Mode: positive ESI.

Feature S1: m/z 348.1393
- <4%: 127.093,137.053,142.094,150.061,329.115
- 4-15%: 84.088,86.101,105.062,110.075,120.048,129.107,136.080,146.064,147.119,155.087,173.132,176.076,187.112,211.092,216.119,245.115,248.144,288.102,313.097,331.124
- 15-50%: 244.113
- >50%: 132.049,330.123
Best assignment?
Low-mass fragments fit 155.087 C12H11+, 147.119 C11H15+. RT 183 s.

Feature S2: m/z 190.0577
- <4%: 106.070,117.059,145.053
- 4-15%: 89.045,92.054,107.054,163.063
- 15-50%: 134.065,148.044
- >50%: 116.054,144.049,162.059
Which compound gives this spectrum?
Likely aluminium adduct ion: AlC10H11O2+. (p = 0.58). RT 170 s.

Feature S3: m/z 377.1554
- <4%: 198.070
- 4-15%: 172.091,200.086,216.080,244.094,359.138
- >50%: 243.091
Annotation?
Ranked ion formulas (unconfirmed): C19H25N2O4S+ 0.49. RT 193 s.

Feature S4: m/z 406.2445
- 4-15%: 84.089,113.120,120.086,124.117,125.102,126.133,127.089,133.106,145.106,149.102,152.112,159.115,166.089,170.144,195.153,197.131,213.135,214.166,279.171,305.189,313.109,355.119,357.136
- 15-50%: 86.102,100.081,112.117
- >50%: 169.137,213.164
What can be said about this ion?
Ion formula probably C17H37NNaO8+. This ion alone may not settle the call. Much of the strong signal is not assigned to this ion. RT 250 s.

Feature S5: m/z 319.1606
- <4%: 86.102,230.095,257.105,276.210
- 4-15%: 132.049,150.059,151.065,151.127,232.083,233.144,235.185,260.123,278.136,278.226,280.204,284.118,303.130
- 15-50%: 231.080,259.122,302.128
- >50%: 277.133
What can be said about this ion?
Reads as metal adduct ion. (p = 0.55). RT 176 s.

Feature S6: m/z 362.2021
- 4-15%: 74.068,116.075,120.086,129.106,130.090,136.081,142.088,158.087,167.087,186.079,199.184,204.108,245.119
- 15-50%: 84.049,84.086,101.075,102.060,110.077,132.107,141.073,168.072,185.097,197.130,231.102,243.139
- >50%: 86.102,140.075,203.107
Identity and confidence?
Ion formula probably C16H29N2O7+. What was isolated is the M+1 isotope of that ion. RT 163 s.

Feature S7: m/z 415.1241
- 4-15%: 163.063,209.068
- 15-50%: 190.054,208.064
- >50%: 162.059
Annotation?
Ranked ion formulas (unconfirmed): C14H27N2O8S2+ 0.10. RT 172 s.

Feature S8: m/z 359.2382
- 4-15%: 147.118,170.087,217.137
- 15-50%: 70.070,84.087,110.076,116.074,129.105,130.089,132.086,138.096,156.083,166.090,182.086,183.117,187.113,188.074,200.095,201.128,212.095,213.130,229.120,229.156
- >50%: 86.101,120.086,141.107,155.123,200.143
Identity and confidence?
Low-mass fragments fit 147.118 C11H15+. RT 203 s.

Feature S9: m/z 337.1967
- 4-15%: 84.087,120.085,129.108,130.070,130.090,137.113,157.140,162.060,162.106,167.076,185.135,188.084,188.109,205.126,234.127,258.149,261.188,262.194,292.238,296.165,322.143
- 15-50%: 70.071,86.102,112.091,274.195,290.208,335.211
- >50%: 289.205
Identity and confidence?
Likely calcium adduct ion: CaC17H31NO3+. (p = 0.54). RT 188 s.

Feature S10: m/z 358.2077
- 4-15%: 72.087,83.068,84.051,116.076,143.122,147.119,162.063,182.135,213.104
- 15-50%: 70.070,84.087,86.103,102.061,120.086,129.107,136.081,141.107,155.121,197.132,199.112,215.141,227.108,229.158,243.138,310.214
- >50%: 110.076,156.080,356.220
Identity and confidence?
Low-mass fragments fit 147.119 C11H15+. RT 177 s.

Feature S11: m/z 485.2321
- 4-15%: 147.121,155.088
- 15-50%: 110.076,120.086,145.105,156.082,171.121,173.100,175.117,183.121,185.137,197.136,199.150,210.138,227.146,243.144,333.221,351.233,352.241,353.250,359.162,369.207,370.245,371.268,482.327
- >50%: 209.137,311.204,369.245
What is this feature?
Ion formula probably C24H38O8P+. Much of the strong signal is not assigned to this ion. RT 276 s.

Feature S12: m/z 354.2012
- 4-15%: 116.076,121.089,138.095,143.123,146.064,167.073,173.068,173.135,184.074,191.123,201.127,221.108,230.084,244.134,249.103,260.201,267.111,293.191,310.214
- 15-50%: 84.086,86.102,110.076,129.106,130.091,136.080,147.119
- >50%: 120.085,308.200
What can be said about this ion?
Ion formula probably C15H29N3NaO5+. This ion alone may not settle the call. Much of the strong signal is not assigned to this ion. RT 186 s.

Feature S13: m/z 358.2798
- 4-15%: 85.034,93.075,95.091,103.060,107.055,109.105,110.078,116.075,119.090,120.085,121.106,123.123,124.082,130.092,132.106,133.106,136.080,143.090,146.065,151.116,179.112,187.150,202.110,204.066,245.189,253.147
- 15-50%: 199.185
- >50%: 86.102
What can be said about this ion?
Not annotated. RT 230 s.

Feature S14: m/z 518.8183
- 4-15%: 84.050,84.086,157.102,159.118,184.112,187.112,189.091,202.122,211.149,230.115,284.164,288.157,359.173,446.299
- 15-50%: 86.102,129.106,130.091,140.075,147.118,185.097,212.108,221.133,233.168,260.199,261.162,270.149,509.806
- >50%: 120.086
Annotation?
Low-mass fragments fit 147.118 C11H15+. RT 232 s.

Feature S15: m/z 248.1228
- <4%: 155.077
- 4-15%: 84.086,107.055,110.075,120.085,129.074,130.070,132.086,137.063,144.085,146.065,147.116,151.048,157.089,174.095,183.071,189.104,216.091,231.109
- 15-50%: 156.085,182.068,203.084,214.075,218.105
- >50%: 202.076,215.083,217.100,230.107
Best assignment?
Reads as metal adduct ion. (p = 0.51). RT 162 s.

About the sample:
Species: Mus musculus
Instrument: impact
Run details: treatment: Trypanosoma cruzi infection (CL+Luc); infection phase: post; method: LC-MS C18 positive ESI, maXis Impact; extract: 50% methanol; latitude and longitude as deposited: 32.84 N, 117.26 W; health: Chagas disease (infected); time: day 17 post-infection; material: feces
Tags: Chagas, fecal, Trypanosoma cruzi
Repository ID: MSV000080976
